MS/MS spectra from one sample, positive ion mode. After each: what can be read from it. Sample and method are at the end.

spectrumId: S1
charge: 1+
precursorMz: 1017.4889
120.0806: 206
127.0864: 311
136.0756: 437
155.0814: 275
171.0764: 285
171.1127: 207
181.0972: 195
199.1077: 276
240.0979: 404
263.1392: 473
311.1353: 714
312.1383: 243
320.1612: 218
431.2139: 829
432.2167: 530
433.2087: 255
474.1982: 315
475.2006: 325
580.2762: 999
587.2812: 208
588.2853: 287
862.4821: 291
By mass alone: 171.1127 C8H15N2O2+, 171.0764 C7H11N2O3+, 136.0756 C8H10NO+, 120.0806 C8H10N+. Retention 273 s.

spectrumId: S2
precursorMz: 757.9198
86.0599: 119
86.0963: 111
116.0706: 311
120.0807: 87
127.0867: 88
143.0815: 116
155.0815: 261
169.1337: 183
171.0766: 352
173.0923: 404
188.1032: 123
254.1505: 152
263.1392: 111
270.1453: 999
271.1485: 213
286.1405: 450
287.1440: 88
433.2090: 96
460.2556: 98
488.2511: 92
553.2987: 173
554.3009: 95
By mass alone: 173.0923 C7H13N2O3+, 171.0766 C7H11N2O3+, 169.1337 C9H17N2O+, 143.0815 C6H11N2O2+, 120.0807 C8H10N+, 116.0706 C5H10NO2+, 86.0963 C5H12N+, 86.0599 C4H8NO+. Retention 274 s.

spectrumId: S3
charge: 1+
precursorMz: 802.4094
127.0865: 61
143.0815: 30
155.0815: 59
169.1337: 56 <C9H17N2O+>
171.0765: 97 <C7H11N2O3+>
197.1286: 46 <C10H17N2O2+>
229.1298: 32
257.1247: 57 <C10H17N4O4+>
263.1393: 673 <C14H19N2O3+>
268.1299: 25
268.1662: 44 <C13H22N3O3+>
320.1609: 117
325.1877: 34
342.2141: 102
370.2093: 54
387.2039: 31
433.2087: 999
455.2609: 23
512.2826: 22
540.2769: 31
546.2920: 22
802.4076: 90 <C37H56N9O11+ (precursor)>
Ion formula probably C37H56N9O11+. Retention 277 s.

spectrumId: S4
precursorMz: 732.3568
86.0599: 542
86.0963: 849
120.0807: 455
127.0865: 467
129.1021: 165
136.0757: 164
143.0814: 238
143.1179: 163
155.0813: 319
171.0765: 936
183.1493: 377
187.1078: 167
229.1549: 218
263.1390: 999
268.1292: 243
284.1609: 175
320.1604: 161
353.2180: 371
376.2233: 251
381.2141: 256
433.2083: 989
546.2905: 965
By mass alone: 171.0765 C7H11N2O3+, 143.1179 C7H15N2O+, 143.0814 C6H11N2O2+, 136.0757 C8H10NO+, 129.1021 C6H13N2O+, 120.0807 C8H10N+, 86.0963 C5H12N+, 86.0599 C4H8NO+. Retention 272 s.

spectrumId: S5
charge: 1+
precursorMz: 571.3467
84.0807: 12
86.0601: 374 <C4H8NO+>
86.0965: 254 <C5H12N+>
116.0706: 16
120.0808: 16
127.0869: 11
129.1024: 16
132.1021: 12
143.0817: 116 <C6H11N2O2+>
143.1181: 35
157.0974: 18
171.0767: 280 <C7H11N2O3+>
171.1128: 13
189.0872: 34
189.1236: 56 <C8H17N2O3+>
229.1550: 16
270.1454: 20
284.1612: 19
288.1561: 217 <C12H22N3O5+>
302.1717: 999 <C13H24N3O5+>
415.2558: 23
571.3453: 26 <C26H47N6O8+ (precursor)>
Ion formula probably C26H47N6O8+. Retention 271 s.

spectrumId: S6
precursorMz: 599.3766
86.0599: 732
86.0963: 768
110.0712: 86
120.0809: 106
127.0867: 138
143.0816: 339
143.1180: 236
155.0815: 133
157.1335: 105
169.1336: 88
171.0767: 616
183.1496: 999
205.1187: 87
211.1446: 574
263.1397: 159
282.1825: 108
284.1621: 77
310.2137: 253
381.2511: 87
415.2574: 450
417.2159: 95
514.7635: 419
By mass alone: 171.0767 C7H11N2O3+, 169.1336 C9H17N2O+, 157.1335 C8H17N2O+, 143.1180 C7H15N2O+, 143.0816 C6H11N2O2+, 120.0809 C8H10N+, 110.0712 C5H8N3+, 86.0963 C5H12N+, 86.0599 C4H8NO+. Ranked ion formulas (unconfirmed): C28H51N6O8+ (score 0.29, explains 91%). Retention 275 s.

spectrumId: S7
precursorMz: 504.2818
70.0652: 130 <C4H8N+>
86.0965: 27
87.0442: 105 <C4H7O2+>
89.0598: 999
101.0598: 40 <C5H9O2+>
103.0755: 52 <C5H11O2+>
120.0809: 50 <C8H10N+>
127.0868: 16
131.0705: 30
133.0861: 583
147.1018: 91 <C7H15O3+>
177.1126: 97
183.1496: 25
187.1082: 85 <C8H15N2O3+>
191.1282: 40 <C9H19O4+>
221.1390: 19
226.1195: 18
235.1546: 22
239.1494: 16
263.1395: 15
311.2087: 13
487.3111: 21
Ion formula probably C25H38N5O6+. This scan alone may not settle the call. Retention 277 s.

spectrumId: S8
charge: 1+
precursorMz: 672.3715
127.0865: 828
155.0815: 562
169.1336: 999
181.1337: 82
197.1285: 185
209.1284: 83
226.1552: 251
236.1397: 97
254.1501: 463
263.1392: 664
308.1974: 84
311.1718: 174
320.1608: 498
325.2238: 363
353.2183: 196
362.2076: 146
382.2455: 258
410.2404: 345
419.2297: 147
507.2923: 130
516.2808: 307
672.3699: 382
By mass alone: 169.1336 C9H17N2O+. Retention 277 s.

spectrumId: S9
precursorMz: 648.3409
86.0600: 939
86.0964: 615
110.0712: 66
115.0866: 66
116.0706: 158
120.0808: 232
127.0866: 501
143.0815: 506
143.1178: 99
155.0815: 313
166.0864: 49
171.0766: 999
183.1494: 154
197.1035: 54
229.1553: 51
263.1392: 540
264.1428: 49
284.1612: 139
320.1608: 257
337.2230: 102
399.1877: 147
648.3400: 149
By mass alone: 171.0766 C7H11N2O3+, 143.1178 C7H15N2O+, 143.0815 C6H11N2O2+, 120.0808 C8H10N+, 116.0706 C5H10NO2+, 115.0866 C5H11N2O+, 110.0712 C5H8N3+, 86.0964 C5H12N+, 86.0600 C4H8NO+. Retention 270 s.

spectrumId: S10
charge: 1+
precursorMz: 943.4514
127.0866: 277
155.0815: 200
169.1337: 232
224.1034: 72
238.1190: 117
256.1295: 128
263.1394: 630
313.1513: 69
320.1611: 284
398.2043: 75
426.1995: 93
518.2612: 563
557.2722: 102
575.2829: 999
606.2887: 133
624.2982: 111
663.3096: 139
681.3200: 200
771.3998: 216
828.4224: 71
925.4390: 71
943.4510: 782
By mass alone: 169.1337 C9H17N2O+. Retention 269 s.

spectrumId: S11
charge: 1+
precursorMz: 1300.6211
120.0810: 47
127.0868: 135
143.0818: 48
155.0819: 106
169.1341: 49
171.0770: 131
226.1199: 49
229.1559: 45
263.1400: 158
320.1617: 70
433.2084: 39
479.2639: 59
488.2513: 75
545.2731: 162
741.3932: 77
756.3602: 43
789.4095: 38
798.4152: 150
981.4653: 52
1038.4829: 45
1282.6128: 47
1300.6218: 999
Losses from the precursor: H2O to 1282.6128. By mass alone: 171.0770 C7H11N2O3+, 169.1341 C9H17N2O+, 143.0818 C6H11N2O2+, 120.0810 C8H10N+. Retention 273 s.

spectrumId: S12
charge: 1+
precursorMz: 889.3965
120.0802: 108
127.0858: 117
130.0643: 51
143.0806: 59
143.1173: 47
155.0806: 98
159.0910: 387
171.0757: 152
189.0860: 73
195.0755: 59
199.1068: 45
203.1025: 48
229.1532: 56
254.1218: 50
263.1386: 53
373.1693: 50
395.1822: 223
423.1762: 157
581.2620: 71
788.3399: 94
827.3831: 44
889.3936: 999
By mass alone: 120.0802 C8H10N+. Retention 270 s.

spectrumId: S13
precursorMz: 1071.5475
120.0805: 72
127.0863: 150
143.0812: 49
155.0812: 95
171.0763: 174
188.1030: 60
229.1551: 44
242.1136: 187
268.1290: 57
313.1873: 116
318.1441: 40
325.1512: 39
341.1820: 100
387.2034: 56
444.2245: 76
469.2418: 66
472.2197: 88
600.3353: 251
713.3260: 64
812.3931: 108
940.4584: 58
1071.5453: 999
By mass alone: 171.0763 C7H11N2O3+, 143.0812 C6H11N2O2+, 120.0805 C8H10N+. Retention 273 s.

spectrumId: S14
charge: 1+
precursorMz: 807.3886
120.0805: 192 <C8H10N+>
127.0863: 407
143.0811: 164 <C6H11N2O2+>
155.0812: 285
171.0762: 338 <C7H11N2O3+>
187.0711: 221 <C7H11N2O4+>
189.0868: 170 <C7H13N2O4+>
228.0981: 345 <C9H14N3O4+>
263.1391: 999 <C14H19N2O3+>
266.1502: 198 <C13H20N3O3+>
300.1558: 122
320.1609: 482
357.1396: 158
375.1520: 450
433.2453: 210
460.2412: 178 <C19H34N5O8+>
470.2245: 137
488.2356: 374
509.2368: 116
527.2457: 146
545.2583: 189
807.3945: 459 <C36H55N8O13+ (precursor)>
Ion formula probably C36H55N8O13+. Retention 270 s.

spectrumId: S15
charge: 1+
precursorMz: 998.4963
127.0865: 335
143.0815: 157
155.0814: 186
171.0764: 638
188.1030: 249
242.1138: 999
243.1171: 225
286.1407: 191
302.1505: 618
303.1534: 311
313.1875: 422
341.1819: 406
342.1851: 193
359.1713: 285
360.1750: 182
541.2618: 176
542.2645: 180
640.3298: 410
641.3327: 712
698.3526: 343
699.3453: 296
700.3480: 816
By mass alone: 171.0764 C7H11N2O3+, 143.0815 C6H11N2O2+. Retention 271 s.

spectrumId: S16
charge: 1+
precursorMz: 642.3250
86.0601: 107 <C4H8NO+>
86.0965: 46 <C5H12N+>
127.0867: 107
143.0816: 63 <C6H11N2O2+>
143.1180: 46 <C7H15N2O+>
155.0816: 60
159.0918: 18
171.0766: 216 <C7H11N2O3+>
188.0709: 53 <C11H10NO2+>
189.0872: 11
205.0974: 72 <C11H13N2O2+>
242.1502: 11
256.1447: 33
268.1297: 39
270.1454: 40
286.1405: 34
302.1503: 999 <C16H20N3O3+>
341.1807: 27
359.1714: 126
426.2138: 32
440.2502: 12
472.2183: 690 <C23H30N5O6+>
Ion formula probably C31H44N7O8+. This ion alone may not settle the call. Retention 269 s.

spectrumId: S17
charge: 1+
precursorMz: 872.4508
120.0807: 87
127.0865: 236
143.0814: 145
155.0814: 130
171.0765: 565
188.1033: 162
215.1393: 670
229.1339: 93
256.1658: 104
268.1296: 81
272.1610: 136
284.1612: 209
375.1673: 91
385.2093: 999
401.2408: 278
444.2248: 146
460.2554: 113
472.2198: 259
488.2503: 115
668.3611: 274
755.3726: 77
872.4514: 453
By mass alone: 171.0765 C7H11N2O3+, 143.0814 C6H11N2O2+, 120.0807 C8H10N+. Retention 276 s.

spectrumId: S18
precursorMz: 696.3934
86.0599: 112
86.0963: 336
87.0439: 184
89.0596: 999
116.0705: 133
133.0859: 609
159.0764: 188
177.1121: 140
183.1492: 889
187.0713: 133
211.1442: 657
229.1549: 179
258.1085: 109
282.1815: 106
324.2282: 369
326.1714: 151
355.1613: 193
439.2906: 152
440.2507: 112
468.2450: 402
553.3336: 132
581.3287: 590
By mass alone: 159.0764 C6H11N2O3+, 133.0859 C6H13O3+, 116.0705 C5H10NO2+, 89.0596 C4H9O2+, 87.0439 C4H7O2+, 86.0963 C5H12N+, 86.0599 C4H8NO+. Retention 272 s.

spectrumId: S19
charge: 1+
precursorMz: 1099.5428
127.0862: 128
153.1021: 46 <C8H13N2O+>
155.0812: 79
171.0762: 101 <C7H11N2O3+>
183.1489: 166 <C10H19N2O+>
263.1390: 381 <C14H19N2O3+>
268.1658: 72 <C13H22N3O3+>
320.1606: 81
383.1937: 123
394.2099: 60
422.2042: 60
433.2087: 384
440.2145: 89
466.2297: 45
504.2458: 67
539.2806: 46
550.2626: 41
596.3038: 36
639.3459: 70
649.3301: 149
667.3401: 358
1099.5387: 999 <C48H76N12NaO16+ (precursor)>
Ion formula probably C48H76N12NaO16+. This ion alone may not settle the call. Retention 275 s.

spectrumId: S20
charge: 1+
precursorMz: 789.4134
86.0598: 26
86.0962: 29
127.0864: 53
143.0815: 27
143.1178: 134 <C7H15N2O+>
155.0813: 36
159.1128: 43 <C7H15N2O2+>
171.0764: 112 <C7H11N2O3+>
171.1128: 50 <C8H15N2O2+>
217.1342: 18
240.1345: 221 <C11H18N3O3+>
258.1450: 78
263.1391: 639 <C14H19N2O3+>
268.1296: 23
286.1405: 23
294.1817: 26
311.2082: 36
320.1609: 113
339.2031: 70
387.2031: 28
433.2088: 999
789.4115: 133 <C35H58N8NaO11+ (precursor)>
Ion C35H58N8NaO11+, likely [M+Na]+ of C35H58N8O11; structure open. This ion alone may not settle the call. Retention 275 s.

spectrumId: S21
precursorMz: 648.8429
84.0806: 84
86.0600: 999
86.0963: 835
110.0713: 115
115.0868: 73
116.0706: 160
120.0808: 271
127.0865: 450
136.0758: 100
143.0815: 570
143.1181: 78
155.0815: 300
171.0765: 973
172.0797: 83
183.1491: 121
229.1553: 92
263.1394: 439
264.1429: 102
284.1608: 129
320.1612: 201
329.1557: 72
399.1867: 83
By mass alone: 171.0765 C7H11N2O3+, 143.1181 C7H15N2O+, 143.0815 C6H11N2O2+, 136.0758 C8H10NO+, 120.0808 C8H10N+, 116.0706 C5H10NO2+, 115.0868 C5H11N2O+, 110.0713 C5H8N3+, 86.0963 C5H12N+, 86.0600 C4H8NO+, 84.0806 C5H10N+. Retention 272 s.

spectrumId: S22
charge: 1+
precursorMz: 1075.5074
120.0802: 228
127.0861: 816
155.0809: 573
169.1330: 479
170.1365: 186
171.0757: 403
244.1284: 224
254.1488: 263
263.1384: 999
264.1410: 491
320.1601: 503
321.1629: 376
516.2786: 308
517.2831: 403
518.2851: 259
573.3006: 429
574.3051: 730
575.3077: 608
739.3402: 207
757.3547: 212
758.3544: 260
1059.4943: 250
By mass alone: 120.0802 C8H10N+. Retention 273 s.

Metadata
Sample origin: Burkholderia
Acquired on: Orbitrap ID-X
Medium: 2S4G
Method: Orbitrap ID-X LC-MS/MS
Extract: XAD resin
Project: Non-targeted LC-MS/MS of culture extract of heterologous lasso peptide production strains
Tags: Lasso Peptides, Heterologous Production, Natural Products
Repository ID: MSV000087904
